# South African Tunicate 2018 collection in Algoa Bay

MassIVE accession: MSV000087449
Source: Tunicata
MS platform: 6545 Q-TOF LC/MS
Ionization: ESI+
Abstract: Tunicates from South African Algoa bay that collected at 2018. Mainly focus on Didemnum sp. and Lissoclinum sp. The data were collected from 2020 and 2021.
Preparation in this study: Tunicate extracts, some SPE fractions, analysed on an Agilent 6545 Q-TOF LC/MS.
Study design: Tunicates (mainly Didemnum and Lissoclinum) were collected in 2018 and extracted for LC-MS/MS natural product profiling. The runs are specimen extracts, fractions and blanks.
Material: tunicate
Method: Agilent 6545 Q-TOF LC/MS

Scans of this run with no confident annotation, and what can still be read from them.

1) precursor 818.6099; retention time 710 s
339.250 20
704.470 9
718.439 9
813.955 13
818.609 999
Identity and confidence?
Tentative composition C48H85NO7P+. A better scan would help confirm this.

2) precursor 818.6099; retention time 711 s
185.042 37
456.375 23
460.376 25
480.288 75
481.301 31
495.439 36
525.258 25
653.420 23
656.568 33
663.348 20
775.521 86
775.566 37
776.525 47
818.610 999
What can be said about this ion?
Tentative composition C48H85NO7P+. A better scan would help confirm this.

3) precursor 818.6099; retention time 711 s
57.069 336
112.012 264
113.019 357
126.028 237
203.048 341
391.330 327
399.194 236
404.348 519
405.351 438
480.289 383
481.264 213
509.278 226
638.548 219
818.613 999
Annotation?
Mass differences fit C6H12O6 to 638.548. Fragments with one fitting formula: 57.069 C4H9+.

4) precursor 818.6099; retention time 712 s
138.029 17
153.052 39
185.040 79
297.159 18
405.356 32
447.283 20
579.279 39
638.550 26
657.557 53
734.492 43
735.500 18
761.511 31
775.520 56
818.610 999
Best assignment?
Tentative composition C48H85NO7P+. A better scan would help confirm this.

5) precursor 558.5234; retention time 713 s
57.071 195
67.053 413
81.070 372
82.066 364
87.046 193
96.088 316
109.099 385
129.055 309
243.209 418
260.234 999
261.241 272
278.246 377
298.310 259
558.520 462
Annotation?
Tentative composition C37H68NO2+. A better scan would help confirm this.

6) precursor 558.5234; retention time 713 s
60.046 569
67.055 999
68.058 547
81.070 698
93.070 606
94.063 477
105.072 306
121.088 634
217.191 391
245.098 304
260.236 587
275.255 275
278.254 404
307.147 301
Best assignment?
Tentative composition C37H68NO2+. A better scan would help confirm this.

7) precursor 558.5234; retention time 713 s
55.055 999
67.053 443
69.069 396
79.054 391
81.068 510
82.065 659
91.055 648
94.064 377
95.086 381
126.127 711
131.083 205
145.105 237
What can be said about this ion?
Tentative composition C37H68NO2+. A better scan would help confirm this. Estimated probability 0.72.
Peak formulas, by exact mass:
- 69.069 = C5H9+
- 79.054 = C6H7+
- 82.065 = C5H8N+
- 91.055 = C7H7+
- 94.064 = C6H8N+
- 95.086 = C7H11+
- 126.127 = C8H16N+

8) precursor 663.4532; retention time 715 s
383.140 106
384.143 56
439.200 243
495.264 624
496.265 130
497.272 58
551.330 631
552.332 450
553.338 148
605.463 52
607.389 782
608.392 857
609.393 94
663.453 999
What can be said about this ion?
Ion C42H64O4P+, likely [M+H]+ of C42H63O4P; structure open. A better scan would help confirm this. Estimated probability 0.81.
Chance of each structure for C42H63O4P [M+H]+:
- Tris(2,4-di-tert-butylphenyl)phosphate, CC(C)(C)c1ccc(OP(=O)(Oc2ccc(C(C)(C)C)cc2C(C)(C)C)Oc2ccc(C(C)(C)C)cc2C(C)(C)C)c(C(C)(C)C)c1 0.28
- CC(C)(C)c1cc(OP(=O)(Oc2ccc(C(C)(C)C)cc2C(C)(C)C)Oc2ccc(C(C)(C)C)cc2C(C)(C)C)cc(C(C)(C)C)c1 0.03
- none of these 0.69
Peak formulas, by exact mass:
- 383.140 = C22H24O4P+
- 495.264 = C30H40O4P+
- 551.330 = C34H48O4P+
- 607.389 = C38H56O4P+ loss of C4H8
- 663.453 = precursor

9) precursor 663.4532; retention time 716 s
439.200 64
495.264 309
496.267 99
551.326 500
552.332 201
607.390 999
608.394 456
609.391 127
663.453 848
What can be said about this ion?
Ion C42H64O4P+, likely [M+H]+ of C42H63O4P; structure open. A better scan would help confirm this. Estimated probability 0.81.
Chance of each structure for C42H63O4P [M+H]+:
- Tris(2,4-di-tert-butylphenyl)phosphate, CC(C)(C)c1ccc(OP(=O)(Oc2ccc(C(C)(C)C)cc2C(C)(C)C)Oc2ccc(C(C)(C)C)cc2C(C)(C)C)c(C(C)(C)C)c1 0.28
- CC(C)(C)c1cc(OP(=O)(Oc2ccc(C(C)(C)C)cc2C(C)(C)C)Oc2ccc(C(C)(C)C)cc2C(C)(C)C)cc(C(C)(C)C)c1 0.03
- none of these 0.69
Peak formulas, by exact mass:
- 495.264 = C30H40O4P+
- 551.326 = C34H48O4P+
- 607.390 = C38H56O4P+ loss of C4H8
- 663.453 = precursor

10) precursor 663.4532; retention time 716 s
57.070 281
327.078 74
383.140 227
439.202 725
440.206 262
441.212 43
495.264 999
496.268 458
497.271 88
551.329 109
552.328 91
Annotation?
[M+H]+ of C42H63O4P, probably Tris(2,4-di-tert-butylphenyl)phosphate, CC(C)(C)c1ccc(OP(=O)(Oc2ccc(C(C)(C)C)cc2C(C)(C)C)Oc2ccc(C(C)(C)C)cc2C(C)(C)C)c(C(C)(C)C)c1. Class: Organic phosphoric acids and derivatives. Estimated probability 0.82.
Chance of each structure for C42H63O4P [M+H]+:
- Tris(2,4-di-tert-butylphenyl)phosphate, CC(C)(C)c1ccc(OP(=O)(Oc2ccc(C(C)(C)C)cc2C(C)(C)C)Oc2ccc(C(C)(C)C)cc2C(C)(C)C)c(C(C)(C)C)c1 0.82
- none of these 0.18
Peak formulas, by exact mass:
- 57.070 = C4H9+ (piece *C(C)(C)C)
- 327.078 = C18H16O4P+
- 383.140 = C22H24O4P+
- 439.202 = C26H32O4P+
- 495.264 = C30H40O4P+
- 551.329 = C34H48O4P+

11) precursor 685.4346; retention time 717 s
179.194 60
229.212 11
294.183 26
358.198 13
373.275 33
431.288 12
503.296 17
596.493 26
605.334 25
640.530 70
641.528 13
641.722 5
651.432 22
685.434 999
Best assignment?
Composition C42H63NaO4P+; not identified further. This ion alone may not settle the call.

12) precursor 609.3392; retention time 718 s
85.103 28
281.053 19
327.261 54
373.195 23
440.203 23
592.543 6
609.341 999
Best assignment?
Reads as siloxane background ion. A better scan would help confirm this. Estimated probability 0.93.

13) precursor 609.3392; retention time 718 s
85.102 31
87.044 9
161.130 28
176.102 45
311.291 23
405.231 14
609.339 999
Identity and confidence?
Composition C34H50NaO8+; not identified further. This ion alone may not settle the call.

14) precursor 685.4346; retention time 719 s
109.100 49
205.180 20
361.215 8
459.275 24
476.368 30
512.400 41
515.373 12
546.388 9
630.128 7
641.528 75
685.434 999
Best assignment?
Composition C42H63NaO4P+; not identified further. This ion alone may not settle the call.

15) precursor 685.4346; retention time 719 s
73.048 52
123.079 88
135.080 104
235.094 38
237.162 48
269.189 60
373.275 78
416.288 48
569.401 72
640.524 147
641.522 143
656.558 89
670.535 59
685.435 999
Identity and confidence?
Composition C42H63NaO4P+; not identified further. This ion alone may not settle the call.

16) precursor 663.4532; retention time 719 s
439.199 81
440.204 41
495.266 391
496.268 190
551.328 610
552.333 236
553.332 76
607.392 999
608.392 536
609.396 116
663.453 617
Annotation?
Ion C42H64O4P+, likely [M+H]+ of C42H63O4P; structure open. A better scan would help confirm this. Estimated probability 0.74.
Peak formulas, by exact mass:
- 495.266 = C30H40O4P+
- 551.328 = C34H48O4P+
- 607.392 = C38H56O4P+ loss of C4H8
- 663.453 = precursor

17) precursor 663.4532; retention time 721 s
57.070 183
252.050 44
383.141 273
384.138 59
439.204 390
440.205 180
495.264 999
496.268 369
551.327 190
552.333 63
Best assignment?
[M+H]+ of C42H63O4P, probably Tris(2,4-di-tert-butylphenyl)phosphate, CC(C)(C)c1ccc(OP(=O)(Oc2ccc(C(C)(C)C)cc2C(C)(C)C)Oc2ccc(C(C)(C)C)cc2C(C)(C)C)c(C(C)(C)C)c1. Class: Organic phosphoric acids and derivatives. Estimated probability 0.81.
Chance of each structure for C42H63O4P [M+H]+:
- Tris(2,4-di-tert-butylphenyl)phosphate, CC(C)(C)c1ccc(OP(=O)(Oc2ccc(C(C)(C)C)cc2C(C)(C)C)Oc2ccc(C(C)(C)C)cc2C(C)(C)C)c(C(C)(C)C)c1 0.81
- none of these 0.19
Peak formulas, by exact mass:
- 57.070 = C4H9+ (piece *C(C)(C)C)
- 383.141 = C22H24O4P+
- 439.204 = C26H32O4P+
- 495.264 = C30H40O4P+
- 551.327 = C34H48O4P+

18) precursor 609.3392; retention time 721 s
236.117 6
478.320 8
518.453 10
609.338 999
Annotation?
Tentative composition C34H50NaO8+. This ion alone may not settle the call. Estimated probability 0.71.
Peak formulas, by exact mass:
- 236.117 = C15H17NaO+•
- 609.338 = precursor

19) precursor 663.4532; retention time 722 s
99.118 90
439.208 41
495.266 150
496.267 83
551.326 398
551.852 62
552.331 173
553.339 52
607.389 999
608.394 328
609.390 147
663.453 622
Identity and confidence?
Ion C42H64O4P+, likely [M+H]+ of C42H63O4P; structure open. A better scan would help confirm this. Estimated probability 0.74.
Peak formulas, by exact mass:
- 99.118 = C7H15+
- 495.266 = C30H40O4P+
- 551.326 = C34H48O4P+
- 607.389 = C38H56O4P+ loss of C4H8
- 663.453 = precursor

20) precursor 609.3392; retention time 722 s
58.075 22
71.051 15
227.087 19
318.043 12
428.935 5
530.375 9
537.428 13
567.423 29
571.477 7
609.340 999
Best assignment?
Tentative composition C34H50NaO8+. This ion alone may not settle the call.

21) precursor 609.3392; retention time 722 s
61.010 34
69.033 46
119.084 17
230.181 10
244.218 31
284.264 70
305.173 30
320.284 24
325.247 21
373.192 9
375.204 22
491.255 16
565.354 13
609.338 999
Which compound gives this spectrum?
Tentative composition C34H50NaO8+. This ion alone may not settle the call.

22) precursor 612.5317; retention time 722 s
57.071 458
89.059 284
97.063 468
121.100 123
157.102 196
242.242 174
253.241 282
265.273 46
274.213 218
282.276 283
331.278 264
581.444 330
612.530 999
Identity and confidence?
Fragments with one fitting formula: 157.102 C12H13+, 89.059 C4H9O2+.

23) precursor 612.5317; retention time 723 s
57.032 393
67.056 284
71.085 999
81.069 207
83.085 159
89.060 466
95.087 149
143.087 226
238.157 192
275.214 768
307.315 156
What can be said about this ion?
Fragments with one fitting formula: 89.060 C4H9O2+, 83.085 C6H11+, 71.085 C5H11+.

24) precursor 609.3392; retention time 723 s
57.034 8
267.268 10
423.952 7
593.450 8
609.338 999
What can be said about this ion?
Tentatively Cc1cc(CCC(=O)OCCOCCOCCOC(=O)CCc2cc(C)c(O)c(C(C)(C)C)c2)cc(C(C)(C)C)c1O (C34H50O8, [M+Na]+). Class: Benzene and substituted derivatives. This ion alone may not settle the call. Estimated probability 0.68.
Peak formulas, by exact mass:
- 57.034 = C3H5O+
- 267.268 = C18H35O+
- 609.338 = precursor

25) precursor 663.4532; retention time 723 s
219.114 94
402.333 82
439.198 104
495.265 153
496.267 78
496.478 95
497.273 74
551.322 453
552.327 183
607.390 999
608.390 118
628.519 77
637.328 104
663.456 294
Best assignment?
Ion C42H64O4P+, likely [M+H]+ of C42H63O4P; structure open. A better scan would help confirm this. Estimated probability 0.91.
Chance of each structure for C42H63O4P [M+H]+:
- Tris(2,4-di-tert-butylphenyl)phosphate, CC(C)(C)c1ccc(OP(=O)(Oc2ccc(C(C)(C)C)cc2C(C)(C)C)Oc2ccc(C(C)(C)C)cc2C(C)(C)C)c(C(C)(C)C)c1 0.39
- tris(2,6-ditert-butylphenyl) phosphate, CC(C)(C)c1cccc(C(C)(C)C)c1OP(=O)(Oc1c(C(C)(C)C)cccc1C(C)(C)C)Oc1c(C(C)(C)C)cccc1C(C)(C)C 0.05
- tris(2,5-ditert-butylphenyl) phosphate, CC(C)(C)c1ccc(C(C)(C)C)c(OP(=O)(Oc2cc(C(C)(C)C)ccc2C(C)(C)C)Oc2cc(C(C)(C)C)ccc2C(C)(C)C)c1 0.05
- none of these 0.51
Peak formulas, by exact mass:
- 219.114 = C10H20O3P+
- 495.265 = C30H40O4P+
- 607.390 = C38H56O4P+ loss of C4H8
- 663.456 = precursor

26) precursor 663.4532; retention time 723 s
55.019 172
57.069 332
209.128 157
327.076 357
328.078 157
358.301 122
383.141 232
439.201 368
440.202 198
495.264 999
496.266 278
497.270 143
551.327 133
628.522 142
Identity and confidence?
Fragments with one fitting formula: 57.069 C4H9+, 55.019 C3H3O+.

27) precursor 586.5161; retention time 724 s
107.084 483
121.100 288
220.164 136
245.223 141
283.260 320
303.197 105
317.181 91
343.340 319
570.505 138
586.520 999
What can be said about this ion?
Tentative composition C36H69NNaO3+.

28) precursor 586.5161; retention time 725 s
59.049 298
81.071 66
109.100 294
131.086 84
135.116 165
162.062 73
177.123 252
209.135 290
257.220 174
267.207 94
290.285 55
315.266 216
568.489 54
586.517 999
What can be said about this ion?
Fragments with one fitting formula: 135.116 C10H15+, 131.086 C10H11+, 59.049 C3H7O+.

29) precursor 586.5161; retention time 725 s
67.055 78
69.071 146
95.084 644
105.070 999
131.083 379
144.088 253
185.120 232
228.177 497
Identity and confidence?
Fragments with one fitting formula: 105.070 C8H9+, 69.071 C5H9+.
